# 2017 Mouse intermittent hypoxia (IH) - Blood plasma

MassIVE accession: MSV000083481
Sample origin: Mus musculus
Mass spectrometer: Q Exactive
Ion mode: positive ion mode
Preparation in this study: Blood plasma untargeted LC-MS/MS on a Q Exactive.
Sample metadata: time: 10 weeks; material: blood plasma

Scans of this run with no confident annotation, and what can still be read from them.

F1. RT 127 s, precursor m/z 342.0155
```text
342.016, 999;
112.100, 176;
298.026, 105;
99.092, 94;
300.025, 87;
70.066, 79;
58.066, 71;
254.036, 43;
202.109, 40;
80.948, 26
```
Neutral losses: CO2 to 298.026. Fragments with one fitting formula: 99.092 C5H11N2+, 70.066 C4H8N+, 58.066 C3H8N+.

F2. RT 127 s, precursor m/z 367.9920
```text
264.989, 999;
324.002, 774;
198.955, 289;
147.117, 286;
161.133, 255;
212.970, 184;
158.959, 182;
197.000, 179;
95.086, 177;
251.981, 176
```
Probably not a sample metabolite as such: iron adduct ion, FeC9H14NO11+. A better scan would help confirm this.

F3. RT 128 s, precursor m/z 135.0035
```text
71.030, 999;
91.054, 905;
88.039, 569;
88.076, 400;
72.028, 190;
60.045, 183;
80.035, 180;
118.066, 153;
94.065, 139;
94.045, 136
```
Unknown.

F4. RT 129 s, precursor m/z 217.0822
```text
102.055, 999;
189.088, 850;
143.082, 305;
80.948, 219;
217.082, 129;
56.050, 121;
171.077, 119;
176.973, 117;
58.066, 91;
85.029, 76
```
Peaks explained: 189.088 C7H13N2O4+, 171.077 C7H11N2O3+, 143.082 C6H11N2O2+, 102.055 C4H8NO2+, 58.066 C3H8N+, 56.050 C3H6N+. Ion C8H13N2O5+, likely [M+H]+ of C8H12N2O5; structure open.
Candidates, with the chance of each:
  2-[4-(carboxymethyl)-3-oxopiperazin-1-yl]acetic acid, O=C(O)CN1CCN(CC(=O)O)C(=O)C1 as [M+H]+, p=0.19
  Ethylenediaminetriacetic acid, O=C(O)CNCCN(CC(=O)O)CC(=O)O as [M+H-H2O]+, p=0.07
  something else, p=0.74

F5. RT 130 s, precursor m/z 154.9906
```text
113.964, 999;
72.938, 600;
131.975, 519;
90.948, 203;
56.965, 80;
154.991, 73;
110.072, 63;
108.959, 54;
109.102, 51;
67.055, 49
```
Reads as inorganic or metal-containing ion.

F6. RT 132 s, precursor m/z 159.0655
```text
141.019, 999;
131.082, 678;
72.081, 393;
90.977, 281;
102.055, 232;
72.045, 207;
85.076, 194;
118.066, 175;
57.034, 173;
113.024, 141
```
Tentative composition C7H11O4+. Possibly formed in the source. Much of the strong signal is not assigned to this ion.

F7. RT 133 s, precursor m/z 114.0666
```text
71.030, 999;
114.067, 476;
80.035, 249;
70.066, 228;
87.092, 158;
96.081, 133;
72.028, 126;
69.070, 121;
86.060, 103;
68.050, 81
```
Tentative composition C4H8N3O+. The call may need more than this one scan. Much of the strong signal is not assigned to this ion.

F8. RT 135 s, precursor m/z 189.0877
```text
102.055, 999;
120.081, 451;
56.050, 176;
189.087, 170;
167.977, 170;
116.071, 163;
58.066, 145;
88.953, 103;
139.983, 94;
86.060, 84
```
Fragments: 116.071 C5H10NO2+, 102.055 C4H8NO2+, 58.066 C3H8N+, 56.050 C3H6N+. Tentative composition C7H13N2O4+.
